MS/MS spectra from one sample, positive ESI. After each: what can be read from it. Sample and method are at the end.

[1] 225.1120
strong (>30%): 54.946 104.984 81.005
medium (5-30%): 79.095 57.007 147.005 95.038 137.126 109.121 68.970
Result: Ion formula C12H17O4+; adduct and structure open. A better scan would help confirm this. tR 2427 s.

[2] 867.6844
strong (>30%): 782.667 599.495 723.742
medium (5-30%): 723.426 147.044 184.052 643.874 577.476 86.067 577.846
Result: Ion formula probably C53H96KO6+. Another ion of the same compound would help confirm this. tR 2425 s.

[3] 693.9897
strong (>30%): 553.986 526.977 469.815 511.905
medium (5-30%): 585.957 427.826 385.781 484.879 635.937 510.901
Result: Likely inorganic or metal-containing ion. tR 2427 s.

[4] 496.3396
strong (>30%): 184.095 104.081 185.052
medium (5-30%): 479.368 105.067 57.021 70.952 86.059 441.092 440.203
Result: Ion formula C24H51NO7P+; adduct and structure open. A better scan would help confirm this. tR 2423 s.

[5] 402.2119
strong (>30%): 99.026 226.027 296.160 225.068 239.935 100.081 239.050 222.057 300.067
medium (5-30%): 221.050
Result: Likely siloxane background ion. A better scan would help confirm this. tR 2423 s.

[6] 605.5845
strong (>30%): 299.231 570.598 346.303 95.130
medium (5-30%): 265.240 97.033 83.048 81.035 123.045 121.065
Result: Unknown. tR 2423 s.

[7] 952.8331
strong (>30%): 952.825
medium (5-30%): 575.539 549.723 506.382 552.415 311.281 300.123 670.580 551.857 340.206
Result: Ion formula probably C61H110NO6+. tR 2424 s.

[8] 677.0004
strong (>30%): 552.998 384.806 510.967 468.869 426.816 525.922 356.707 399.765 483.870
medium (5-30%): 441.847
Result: Likely inorganic or metal-containing ion. tR 2427 s.

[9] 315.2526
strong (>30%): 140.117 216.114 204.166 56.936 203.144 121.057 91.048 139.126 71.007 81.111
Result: Ion formula probably C18H35O4+. A better scan would help confirm this. Some main peaks are unassigned, so the spectrum may be mixed. tR 2424 s.

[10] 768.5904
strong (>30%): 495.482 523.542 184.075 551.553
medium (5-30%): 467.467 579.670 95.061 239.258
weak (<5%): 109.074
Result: Ion formula probably C44H83NO7P+. tR 2426 s.
Assigned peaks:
- 551.553 = C40H71+
- 523.542 = C35H71O2+
- 184.075 = C12H10NO+

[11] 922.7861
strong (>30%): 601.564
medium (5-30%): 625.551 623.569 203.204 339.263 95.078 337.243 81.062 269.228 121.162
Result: Ion formula C59H104NO6+; adduct and structure open. tR 2427 s.

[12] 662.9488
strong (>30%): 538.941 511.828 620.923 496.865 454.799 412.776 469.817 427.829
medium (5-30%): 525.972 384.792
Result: Likely inorganic or metal-containing ion. tR 2427 s.

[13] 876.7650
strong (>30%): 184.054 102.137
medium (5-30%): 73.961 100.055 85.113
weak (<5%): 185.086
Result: Ion formula probably C54H102NO7+. Another ion of the same compound would help confirm this. Some main peaks are unassigned, so the spectrum may be mixed. tR 2425 s.

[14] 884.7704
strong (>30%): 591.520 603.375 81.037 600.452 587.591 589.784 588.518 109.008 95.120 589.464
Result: Ion formula C56H102NO6+; adduct and structure open. Some main peaks are unassigned, so the spectrum may be mixed. tR 2426 s.

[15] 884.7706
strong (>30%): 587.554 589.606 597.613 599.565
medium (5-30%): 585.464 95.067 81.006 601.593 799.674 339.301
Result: Ion formula C56H102NO6+; adduct and structure open. tR 2424 s.

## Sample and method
Organism or sample type: Homo sapiens
Acquired on: Orbitrap Eclipse
Method: MS/MS in quadrupole linear ion trap
Material: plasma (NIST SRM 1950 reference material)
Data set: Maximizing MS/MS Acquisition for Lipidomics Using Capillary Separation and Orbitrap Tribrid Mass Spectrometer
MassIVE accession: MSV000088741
